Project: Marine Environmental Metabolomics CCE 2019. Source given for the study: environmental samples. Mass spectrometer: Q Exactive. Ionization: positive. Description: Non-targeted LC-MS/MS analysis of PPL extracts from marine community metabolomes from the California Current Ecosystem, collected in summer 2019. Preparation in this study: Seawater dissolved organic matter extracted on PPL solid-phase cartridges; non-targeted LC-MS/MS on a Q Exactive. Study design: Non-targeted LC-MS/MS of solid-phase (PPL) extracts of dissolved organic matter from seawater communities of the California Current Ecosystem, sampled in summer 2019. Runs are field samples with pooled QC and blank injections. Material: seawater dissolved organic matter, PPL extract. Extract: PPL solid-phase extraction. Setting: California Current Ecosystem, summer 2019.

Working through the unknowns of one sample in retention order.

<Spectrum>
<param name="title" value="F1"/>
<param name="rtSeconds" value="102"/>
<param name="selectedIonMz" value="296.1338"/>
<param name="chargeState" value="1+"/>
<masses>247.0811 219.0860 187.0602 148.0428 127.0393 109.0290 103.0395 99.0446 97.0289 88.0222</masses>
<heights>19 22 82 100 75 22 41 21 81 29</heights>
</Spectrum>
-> Likely formula C11H18O8 ([M+NH4]+, ion C11H22NO8+). Confidence 0.94.

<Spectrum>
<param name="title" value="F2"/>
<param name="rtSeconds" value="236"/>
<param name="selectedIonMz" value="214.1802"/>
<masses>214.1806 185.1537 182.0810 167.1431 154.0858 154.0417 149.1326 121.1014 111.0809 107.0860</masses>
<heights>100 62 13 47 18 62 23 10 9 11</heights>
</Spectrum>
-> The ion is C12H24NO2+. Confidence 0.98.

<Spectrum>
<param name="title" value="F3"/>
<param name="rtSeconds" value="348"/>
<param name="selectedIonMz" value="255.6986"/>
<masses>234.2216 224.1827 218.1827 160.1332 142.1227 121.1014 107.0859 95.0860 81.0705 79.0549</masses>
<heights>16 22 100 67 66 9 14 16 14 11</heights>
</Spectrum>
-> No annotation.

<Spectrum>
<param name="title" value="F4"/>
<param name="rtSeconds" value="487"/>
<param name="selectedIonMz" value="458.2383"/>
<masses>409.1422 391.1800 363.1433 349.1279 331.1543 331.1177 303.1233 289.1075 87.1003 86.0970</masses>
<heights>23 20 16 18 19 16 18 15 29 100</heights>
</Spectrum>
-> Best ion formula, uncertain: C22H36NO9+. This ion alone may not settle the call. Much of the strong signal is not assigned to this ion.

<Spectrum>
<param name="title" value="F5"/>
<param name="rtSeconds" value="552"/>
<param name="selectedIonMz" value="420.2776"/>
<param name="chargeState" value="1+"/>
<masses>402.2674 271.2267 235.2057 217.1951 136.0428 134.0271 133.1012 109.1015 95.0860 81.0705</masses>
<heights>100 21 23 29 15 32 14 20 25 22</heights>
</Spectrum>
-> Losses from the precursor: H2O to 402.2674. Likely formula C21H41NO5S ([M+H]+, ion C21H42NO5S+). Confidence 0.83.

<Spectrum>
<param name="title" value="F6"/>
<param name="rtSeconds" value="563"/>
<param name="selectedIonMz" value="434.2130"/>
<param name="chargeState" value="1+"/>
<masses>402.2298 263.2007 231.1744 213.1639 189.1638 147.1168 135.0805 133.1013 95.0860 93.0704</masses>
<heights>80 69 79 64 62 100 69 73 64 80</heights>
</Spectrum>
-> Low-mass fragments fit 147.1168 C11H15+, 133.1013 C10H13+, 93.0704 C7H9+.

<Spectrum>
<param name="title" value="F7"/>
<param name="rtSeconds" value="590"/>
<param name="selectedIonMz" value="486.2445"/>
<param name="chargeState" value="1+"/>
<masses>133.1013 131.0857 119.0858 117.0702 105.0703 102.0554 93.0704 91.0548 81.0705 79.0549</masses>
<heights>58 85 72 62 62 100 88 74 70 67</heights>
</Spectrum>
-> Low-mass fragments fit 131.0857 C10H11+, 102.0554 C4H8NO2+, 93.0704 C7H9+. Tentative formulas, best first: C22H36N3O9+ (100% of fragment height).

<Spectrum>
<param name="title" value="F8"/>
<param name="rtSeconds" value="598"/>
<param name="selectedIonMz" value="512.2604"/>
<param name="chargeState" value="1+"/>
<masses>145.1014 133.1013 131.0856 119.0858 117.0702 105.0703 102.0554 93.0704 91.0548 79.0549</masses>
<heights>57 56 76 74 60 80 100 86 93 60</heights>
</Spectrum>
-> Low-mass fragments fit 102.0554 C4H8NO2+, 93.0704 C7H9+, 91.0548 C7H7+. Often a marker: 91.0548 (benzyl or tropylium); isomers are possible. Tentative formulas, best first: C24H38N3O9+ (100% of fragment height).

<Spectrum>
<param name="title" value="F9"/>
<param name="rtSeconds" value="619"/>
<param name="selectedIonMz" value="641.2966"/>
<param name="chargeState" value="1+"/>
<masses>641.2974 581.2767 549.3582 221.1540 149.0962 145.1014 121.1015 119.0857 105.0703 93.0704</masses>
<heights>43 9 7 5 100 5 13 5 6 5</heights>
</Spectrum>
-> Low-mass fragments fit 149.0962 C10H13O+, 121.1015 C9H13+, 105.0703 C8H9+. Tentative formulas, best first: C35H45O11+ (91% of fragment height). Top candidate: [M+H]+ of C35H44O11.

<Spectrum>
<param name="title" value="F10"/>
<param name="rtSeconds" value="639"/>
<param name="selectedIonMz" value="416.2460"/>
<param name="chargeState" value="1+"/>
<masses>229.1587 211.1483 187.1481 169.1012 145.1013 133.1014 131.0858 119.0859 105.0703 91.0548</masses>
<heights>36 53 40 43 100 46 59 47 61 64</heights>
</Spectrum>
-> Likely formula C21H34O5S ([M+NH4]+, ion C21H38NO5S+). Confidence 0.75.

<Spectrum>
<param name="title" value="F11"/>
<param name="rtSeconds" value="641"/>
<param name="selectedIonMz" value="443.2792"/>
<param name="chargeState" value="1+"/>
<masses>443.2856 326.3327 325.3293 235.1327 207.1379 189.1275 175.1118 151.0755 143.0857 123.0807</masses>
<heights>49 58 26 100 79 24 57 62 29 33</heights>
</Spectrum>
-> Assigned ions: 235.1327 C14H19O3+, 207.1379 C13H19O2+, 151.0755 C9H11O2+. Best ion formula, uncertain: C27H39O5+. Confidence 0.81.

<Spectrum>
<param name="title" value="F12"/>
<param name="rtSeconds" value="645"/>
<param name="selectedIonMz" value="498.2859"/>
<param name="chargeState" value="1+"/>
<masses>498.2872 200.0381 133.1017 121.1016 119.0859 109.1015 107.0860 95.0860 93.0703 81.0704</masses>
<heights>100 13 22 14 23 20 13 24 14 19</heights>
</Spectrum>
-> Tentative formulas, best first: C29H40NO6+ (95% of fragment height). If C29H40NO6+: fragment formulas: 133.1017 C10H13+, 119.0859 C9H11+, 109.1015 C8H13+, 95.0860 C7H11+.

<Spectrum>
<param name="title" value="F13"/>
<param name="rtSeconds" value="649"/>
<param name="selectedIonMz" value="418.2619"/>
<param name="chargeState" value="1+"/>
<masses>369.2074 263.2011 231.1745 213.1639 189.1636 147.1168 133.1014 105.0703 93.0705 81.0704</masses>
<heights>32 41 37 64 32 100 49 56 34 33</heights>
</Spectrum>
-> Low-mass fragments fit 147.1168 C11H15+, 133.1014 C10H13+, 105.0703 C8H9+. Tentative formulas, best first: C21H40NO5S+ (85% of fragment height); C24H37ClN3O+ (86% of fragment height).

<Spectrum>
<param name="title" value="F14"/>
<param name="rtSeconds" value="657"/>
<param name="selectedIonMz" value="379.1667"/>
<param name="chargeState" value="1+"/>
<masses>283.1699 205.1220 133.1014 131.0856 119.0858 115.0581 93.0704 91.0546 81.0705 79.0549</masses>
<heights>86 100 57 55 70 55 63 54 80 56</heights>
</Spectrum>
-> Low-mass fragments fit 119.0858 C9H11+, 93.0704 C7H9+, 81.0705 C6H9+.

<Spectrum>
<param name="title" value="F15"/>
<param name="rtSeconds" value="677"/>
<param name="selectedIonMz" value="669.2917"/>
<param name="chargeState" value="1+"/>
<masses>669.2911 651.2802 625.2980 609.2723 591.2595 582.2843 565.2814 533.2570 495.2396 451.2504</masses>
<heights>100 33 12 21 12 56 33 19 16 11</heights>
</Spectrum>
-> Losses from the precursor: C2H4O2 to 609.2723. Best ion formula, uncertain: C37H41N4O8+.
